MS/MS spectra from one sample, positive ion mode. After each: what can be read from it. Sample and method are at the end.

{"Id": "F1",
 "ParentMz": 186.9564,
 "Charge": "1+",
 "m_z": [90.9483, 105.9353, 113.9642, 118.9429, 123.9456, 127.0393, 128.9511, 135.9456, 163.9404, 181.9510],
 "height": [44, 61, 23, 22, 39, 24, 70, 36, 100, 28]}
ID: Likely inorganic or metal-containing ion. (p = 0.80). Elutes at 2.1 min.

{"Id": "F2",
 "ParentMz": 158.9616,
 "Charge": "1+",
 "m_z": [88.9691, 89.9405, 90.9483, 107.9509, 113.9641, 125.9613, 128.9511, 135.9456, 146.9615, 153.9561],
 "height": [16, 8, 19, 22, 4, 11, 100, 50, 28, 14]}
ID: Likely inorganic or metal-containing ion. (p = 0.80). Elutes at 2.5 min.

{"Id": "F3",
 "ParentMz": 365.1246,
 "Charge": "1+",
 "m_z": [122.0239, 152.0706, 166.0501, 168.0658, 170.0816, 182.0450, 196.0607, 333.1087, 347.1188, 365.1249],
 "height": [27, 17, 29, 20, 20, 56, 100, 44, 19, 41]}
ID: Ion formula probably C18H22ClN2O4+. A better scan would help confirm this. (p = 0.64). Elutes at 3.0 min.
Candidates for C18H21ClN2O4 [M+H]+, with the chance of each: COCC1CCCN1C(=O)c1onc(-c2ccc(Cl)cc2)c1C(C)O 20% | COCC1CCCN1C(=O)c1c(-c2ccc(Cl)cc2)noc1C(C)O 16% | other 64%
Annotated peaks: 122.0239 = C6H4NO2+ | 152.0706 = C8H10NO2+ | 166.0501 = C8H8NO3+ | 168.0658 = C8H10NO3+ | 170.0816 = C8H12NO3+ | 182.0450 = C8H8NO4+ | 196.0607 = C9H10NO4+ | 365.1249 = C18H22ClN2O4+ (precursor)

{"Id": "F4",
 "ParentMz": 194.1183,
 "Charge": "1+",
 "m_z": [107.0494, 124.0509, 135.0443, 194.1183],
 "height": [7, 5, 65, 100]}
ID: Ion formula probably C11H16NO2+. (p = 0.79). Elutes at 2.1 min.
Annotated peaks: 107.0494 = C7H7O+ (C4H9NO lost) | 135.0443 = C8H7O2+ (C3H9N lost) | 194.1183 = C11H16NO2+ (precursor)

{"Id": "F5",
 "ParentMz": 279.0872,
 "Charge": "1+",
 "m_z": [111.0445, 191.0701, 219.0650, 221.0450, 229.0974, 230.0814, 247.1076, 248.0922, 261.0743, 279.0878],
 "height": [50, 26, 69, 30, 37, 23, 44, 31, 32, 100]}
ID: Ion formula probably C14H15O6+. A better scan would help confirm this. (p = 0.79). Elutes at 2.9 min.
Annotated peaks: 111.0445 = C6H7O2+ | 191.0701 = C11H11O3+ (C3H4O3 lost) | 219.0650 = C12H11O4+ (C2H4O2 lost) | 221.0450 = C11H9O5+ (C3H6O lost) | 279.0878 = C14H15O6+ (precursor)

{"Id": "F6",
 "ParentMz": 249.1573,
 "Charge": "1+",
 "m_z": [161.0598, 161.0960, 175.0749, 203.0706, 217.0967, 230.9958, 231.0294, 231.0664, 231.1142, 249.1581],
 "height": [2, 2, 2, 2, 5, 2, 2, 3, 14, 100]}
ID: The ion is C12H22N2NaO2+. Another ion of the same compound would help confirm this. Elutes at 2.7 min.

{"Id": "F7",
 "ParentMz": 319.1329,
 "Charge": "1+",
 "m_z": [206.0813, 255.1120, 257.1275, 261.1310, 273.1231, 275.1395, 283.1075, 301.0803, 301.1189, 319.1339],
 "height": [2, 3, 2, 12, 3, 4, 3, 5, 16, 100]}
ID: No formula scored well. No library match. Elutes at 2.7 min.

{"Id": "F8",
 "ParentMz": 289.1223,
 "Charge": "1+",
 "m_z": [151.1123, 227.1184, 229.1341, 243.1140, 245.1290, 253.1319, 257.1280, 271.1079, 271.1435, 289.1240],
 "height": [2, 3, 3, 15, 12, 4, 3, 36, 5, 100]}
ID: By mass alone: 151.1123 C10H15O+. No formula scored well. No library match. Elutes at 2.9 min.

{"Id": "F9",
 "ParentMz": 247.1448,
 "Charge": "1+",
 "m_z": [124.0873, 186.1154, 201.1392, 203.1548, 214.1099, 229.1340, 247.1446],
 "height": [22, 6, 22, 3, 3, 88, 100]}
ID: Ion formula probably C14H19N2O2+. A better scan would help confirm this. (p = 0.83). Elutes at 2.8 min.
Annotated peaks: 201.1392 = C13H17N2+ (CH2O2 lost) | 229.1340 = C14H17N2O+ (H2O lost) | 247.1446 = C14H19N2O2+ (precursor)

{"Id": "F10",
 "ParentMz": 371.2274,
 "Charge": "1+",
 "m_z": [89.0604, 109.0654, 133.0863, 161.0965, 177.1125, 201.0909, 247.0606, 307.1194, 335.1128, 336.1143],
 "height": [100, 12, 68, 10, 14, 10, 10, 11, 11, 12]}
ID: Ion formula probably C16H35O9+. (p = 0.81). Elutes at 2.9 min.
Annotated peaks: 89.0604 = C4H9O2+ | 109.0654 = C7H9O+ | 133.0863 = C6H13O3+ | 161.0965 = C11H13O+ | 177.1125 = C8H17O4+ | 201.0909 = C13H13O2+

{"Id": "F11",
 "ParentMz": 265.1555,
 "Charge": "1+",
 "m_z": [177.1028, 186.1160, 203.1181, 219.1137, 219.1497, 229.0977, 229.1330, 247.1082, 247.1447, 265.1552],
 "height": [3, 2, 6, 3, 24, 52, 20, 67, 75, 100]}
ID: The ion is C14H21N2O3+. Elutes at 2.5 min.

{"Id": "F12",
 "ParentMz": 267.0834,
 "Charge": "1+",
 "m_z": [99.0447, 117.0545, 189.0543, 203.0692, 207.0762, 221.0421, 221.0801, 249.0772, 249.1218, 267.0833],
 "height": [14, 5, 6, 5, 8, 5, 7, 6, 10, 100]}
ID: Precursor loses C2H6O to 221.0421. By mass alone: 117.0545 C5H9O3+, 99.0447 C5H7O2+. No formula scored well. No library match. Elutes at 2.6 min.

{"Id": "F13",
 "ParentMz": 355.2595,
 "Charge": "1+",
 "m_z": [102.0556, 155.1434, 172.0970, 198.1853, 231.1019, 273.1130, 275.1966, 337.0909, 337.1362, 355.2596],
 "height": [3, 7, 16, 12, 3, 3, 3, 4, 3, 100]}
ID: Ion formula probably C19H35N2O4+. Another ion of the same compound would help confirm this. (p = 0.63). Elutes at 3.0 min.
Annotated peaks: 102.0556 = C4H8NO2+ | 155.1434 = C10H19O+ | 172.0970 = C8H14NO3+ | 198.1853 = C12H24NO+ | 275.1966 = C13H27N2O4+ (C6H8 lost) | 355.2596 = C19H35N2O4+ (precursor)

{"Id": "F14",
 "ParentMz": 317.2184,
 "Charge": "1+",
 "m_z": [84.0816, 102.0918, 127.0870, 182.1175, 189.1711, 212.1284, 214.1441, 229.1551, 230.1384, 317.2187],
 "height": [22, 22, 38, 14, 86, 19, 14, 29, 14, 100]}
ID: Ranked ion formulas (unconfirmed): C14H29N4O4+ (90% of fragment height). If right, neutral C14H28N4O4, [M+H]+. Under C14H29N4O4+: main product ions: 229.1551 C11H21N2O3+, 214.1441 C11H20NO3+, 212.1284 C11H18NO3+, 189.1711 C8H21N4O+, 182.1175 C10H16NO2+, 127.0870 C6H11N2O+, 102.0918 C5H12NO+, 84.0816 C5H10N+. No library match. Elutes at 2.6 min.

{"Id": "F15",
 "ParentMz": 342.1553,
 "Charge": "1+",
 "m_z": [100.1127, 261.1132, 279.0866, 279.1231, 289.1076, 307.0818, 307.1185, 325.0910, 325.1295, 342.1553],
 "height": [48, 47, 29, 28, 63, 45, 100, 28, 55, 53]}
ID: Likely metal adduct ion. (p = 0.61). Elutes at 3.0 min.

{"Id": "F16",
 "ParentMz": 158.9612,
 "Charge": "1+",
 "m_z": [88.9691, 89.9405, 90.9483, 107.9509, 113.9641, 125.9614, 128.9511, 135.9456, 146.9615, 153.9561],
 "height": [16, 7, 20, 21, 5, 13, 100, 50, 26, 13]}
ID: Likely inorganic or metal-containing ion. (p = 0.80). Elutes at 1.9 min.

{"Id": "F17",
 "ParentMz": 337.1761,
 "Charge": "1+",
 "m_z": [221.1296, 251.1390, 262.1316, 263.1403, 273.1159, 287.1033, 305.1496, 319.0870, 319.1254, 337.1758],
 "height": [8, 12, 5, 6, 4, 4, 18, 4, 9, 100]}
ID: Ion formula probably C17H25N2O5+. Another ion of the same compound would help confirm this. (p = 0.64). Elutes at 2.8 min.
Annotated peaks: 221.1296 = C12H17N2O2+ | 251.1390 = C13H19N2O3+ (C4H6O2 lost) | 262.1316 = C14H18N2O3+• | 263.1403 = C14H19N2O3+ (C3H6O2 lost) | 305.1496 = C16H21N2O4+ (CH4O lost) | 337.1758 = C17H25N2O5+ (precursor)

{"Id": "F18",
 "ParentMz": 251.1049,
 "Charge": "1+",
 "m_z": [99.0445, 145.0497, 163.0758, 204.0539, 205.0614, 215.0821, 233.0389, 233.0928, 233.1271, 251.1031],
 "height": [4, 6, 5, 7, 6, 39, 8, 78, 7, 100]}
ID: Ion C12H15N2O4+, likely [M+H]+ of C12H14N2O4; structure open. (p = 0.72). Elutes at 2.6 min.
Annotated peaks: 99.0445 = C5H7O2+ | 145.0497 = C6H9O4+ | 163.0758 = C10H11O2+ (C2H4N2O2 lost) | 205.0614 = C10H9N2O3+ (C2H6O lost) | 215.0821 = C12H11N2O2+ (2 H2O lost) | 233.0928 = C12H13N2O3+ (H2O lost) | 251.1031 = C12H15N2O4+ (precursor)

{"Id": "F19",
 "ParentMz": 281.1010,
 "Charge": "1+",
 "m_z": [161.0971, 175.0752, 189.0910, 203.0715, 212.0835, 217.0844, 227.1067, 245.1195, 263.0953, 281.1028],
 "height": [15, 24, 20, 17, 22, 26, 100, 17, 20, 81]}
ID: The ion is C14H17O6+. Elutes at 2.8 min.

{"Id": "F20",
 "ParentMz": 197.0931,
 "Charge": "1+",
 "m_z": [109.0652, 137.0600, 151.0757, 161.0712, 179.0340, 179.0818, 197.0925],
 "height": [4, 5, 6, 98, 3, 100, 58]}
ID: Ion C9H13N2O3+, likely [M+H]+ of C9H12N2O3; structure open. (p = 0.88). Elutes at 2.6 min.
Annotated peaks: 137.0600 = C8H9O2+ (CH4N2O lost) | 161.0712 = C9H9N2O+ (2 H2O lost) | 179.0818 = C9H11N2O2+ (H2O lost) | 197.0925 = C9H13N2O3+ (precursor)

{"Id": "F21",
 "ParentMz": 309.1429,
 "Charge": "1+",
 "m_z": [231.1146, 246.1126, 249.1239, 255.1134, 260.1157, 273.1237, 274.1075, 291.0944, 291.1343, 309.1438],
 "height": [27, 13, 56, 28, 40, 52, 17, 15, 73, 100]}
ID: Ion formula probably C13H22N2NaO5+. A better scan would help confirm this. Elutes at 2.7 min.

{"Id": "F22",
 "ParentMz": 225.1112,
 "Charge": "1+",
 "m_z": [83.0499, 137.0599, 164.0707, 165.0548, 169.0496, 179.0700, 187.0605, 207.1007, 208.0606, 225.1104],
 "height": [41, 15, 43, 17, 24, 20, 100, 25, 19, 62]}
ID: Precursor loses H2O to 207.1007, C2H6O to 179.0700, C4H8 to 169.0496. By mass alone: 83.0499 C5H7O+. No formula scored well. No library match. Elutes at 2.8 min.

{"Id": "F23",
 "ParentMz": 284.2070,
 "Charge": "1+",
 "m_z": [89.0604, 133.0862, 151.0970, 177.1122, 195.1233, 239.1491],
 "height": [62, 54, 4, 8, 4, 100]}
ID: Tentatively 3,6,9,12,15-Pentaoxaheptadecan-1-ol, CCOCCOCCOCCOCCOCCO (C12H26O6, [M+NH4]+). Class: Organooxygen compounds. (p = 0.55). Elutes at 2.3 min.
Candidates for C12H26O6 [M+NH4]+, with the chance of each: 3,6,9,12,15-Pentaoxaheptadecan-1-ol, CCOCCOCCOCCOCCOCCO 55% | other 45%
Annotated peaks: 89.0604 = C4H9O2+ | 133.0862 = C6H13O3+ | 151.0970 = C6H15O4+ | 239.1491 = C10H23O6+ (C2H7N lost)

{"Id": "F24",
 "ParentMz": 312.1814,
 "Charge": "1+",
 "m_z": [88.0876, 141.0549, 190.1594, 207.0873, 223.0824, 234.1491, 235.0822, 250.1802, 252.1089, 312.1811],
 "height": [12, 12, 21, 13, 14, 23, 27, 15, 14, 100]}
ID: By mass alone: 88.0876 C3H10N3+. No formula scored well. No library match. Elutes at 2.8 min.

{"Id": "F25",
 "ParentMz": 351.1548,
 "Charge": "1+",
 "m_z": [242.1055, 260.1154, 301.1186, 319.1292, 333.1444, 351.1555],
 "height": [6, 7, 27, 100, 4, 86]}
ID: Ion C17H23N2O6+, likely [M+H]+ of C17H22N2O6; structure open. (p = 0.87). Elutes at 2.4 min.
Annotated peaks: 301.1186 = C16H17N2O4+ (CH6O2 lost) | 319.1292 = C16H19N2O5+ (CH4O lost) | 333.1444 = C17H21N2O5+ (H2O lost) | 351.1555 = C17H23N2O6+ (precursor)

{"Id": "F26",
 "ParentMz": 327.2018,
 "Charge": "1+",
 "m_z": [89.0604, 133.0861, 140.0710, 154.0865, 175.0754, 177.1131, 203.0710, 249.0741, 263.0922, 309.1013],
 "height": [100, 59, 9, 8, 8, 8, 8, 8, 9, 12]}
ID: Tentatively heptaethylene glycol, OCCOCCOCCOCCOCCOCCOCCO or a related isomer (C14H30O8, [M+H]+). (p = 0.67). Elutes at 2.8 min.
Candidates for C14H30O8 [M+H]+, with the chance of each: heptaethylene glycol, OCCOCCOCCOCCOCCOCCOCCO 13% | other 87%
Annotated peaks: 89.0604 = C4H9O2+ | 133.0861 = C6H13O3+ | 175.0754 = C11H11O2+ | 177.1131 = C8H17O4+

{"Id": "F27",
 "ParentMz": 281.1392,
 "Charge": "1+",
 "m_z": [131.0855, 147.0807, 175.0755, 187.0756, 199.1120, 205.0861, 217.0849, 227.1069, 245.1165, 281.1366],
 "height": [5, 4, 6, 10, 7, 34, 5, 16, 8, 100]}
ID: Precursor loses 3 H2O to 227.1069. By mass alone: 131.0855 C10H11+. Ranked ion formulas (unconfirmed): C15H21O5+ (85% of fragment height). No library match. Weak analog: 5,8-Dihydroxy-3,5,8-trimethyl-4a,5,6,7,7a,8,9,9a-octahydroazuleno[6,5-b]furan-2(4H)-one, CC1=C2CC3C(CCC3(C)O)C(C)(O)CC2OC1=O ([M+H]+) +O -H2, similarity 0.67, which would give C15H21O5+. Elutes at 2.7 min.

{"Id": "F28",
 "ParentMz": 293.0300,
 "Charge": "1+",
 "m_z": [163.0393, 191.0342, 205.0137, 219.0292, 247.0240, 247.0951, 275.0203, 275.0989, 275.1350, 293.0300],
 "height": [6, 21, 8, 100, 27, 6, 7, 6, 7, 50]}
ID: Ion C13H9O8+, likely [M+H]+ of C13H8O8; structure open. (p = 0.76). Elutes at 3.0 min.
Annotated peaks: 163.0393 = C9H7O3+ | 191.0342 = C10H7O4+ | 219.0292 = C11H7O5+ (C2H2O3 lost) | 247.0240 = C12H7O6+ (CH2O2 lost) | 275.0203 = C13H7O7+ (H2O lost) | 293.0300 = C13H9O8+ (precursor)

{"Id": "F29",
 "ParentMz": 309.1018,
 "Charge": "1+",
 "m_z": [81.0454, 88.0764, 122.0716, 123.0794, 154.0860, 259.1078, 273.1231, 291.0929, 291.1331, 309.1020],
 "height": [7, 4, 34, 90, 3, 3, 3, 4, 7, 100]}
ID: Ion formula probably C13H17N4O3S+. (p = 0.66). Elutes at 2.4 min.
Candidates, with the chance of each: cycotiamine, CC(=C1CCOC(=O)S1)N(C=O)Cc1cnc(C)nc1N as [M+H]+ 30% | Cc1ncc(C[n+]2csc(CCOC(=O)O)c2C)c(N)n1 as [M]+ (in silico) 6% | other 64%
Annotated peaks: 81.0454 = C4H5N2+ | 88.0764 = C4H10NO+ | 122.0716 = C6H8N3+ | 123.0794 = C6H9N3+• | 291.0929 = C13H15N4O2S+ (H2O lost) | 309.1020 = C13H17N4O3S+ (precursor)

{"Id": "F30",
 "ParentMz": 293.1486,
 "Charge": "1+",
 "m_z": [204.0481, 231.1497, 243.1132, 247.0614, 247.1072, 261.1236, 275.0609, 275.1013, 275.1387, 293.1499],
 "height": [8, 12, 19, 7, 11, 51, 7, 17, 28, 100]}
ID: Ion formula probably C15H21N2O4+. A better scan would help confirm this. (p = 0.75). Elutes at 2.8 min.
Annotated peaks: 231.1497 = C14H19N2O+ (CH2O3 lost) | 243.1132 = C14H15N2O2+ (CH6O2 lost) | 261.1236 = C14H17N2O3+ (CH4O lost) | 293.1499 = C15H21N2O4+ (precursor)

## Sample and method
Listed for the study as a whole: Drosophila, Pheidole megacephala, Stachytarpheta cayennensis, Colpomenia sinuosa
Instrument: Q Exactive
Preparation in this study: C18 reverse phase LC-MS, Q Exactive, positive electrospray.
Run details: material: seawater dissolved organic matter; latitude and longitude as deposited: 21.62 N, 158.01 W; method: C18 reverse phase, positive mode, Q Exactive; extract: methanol (100%)
Title: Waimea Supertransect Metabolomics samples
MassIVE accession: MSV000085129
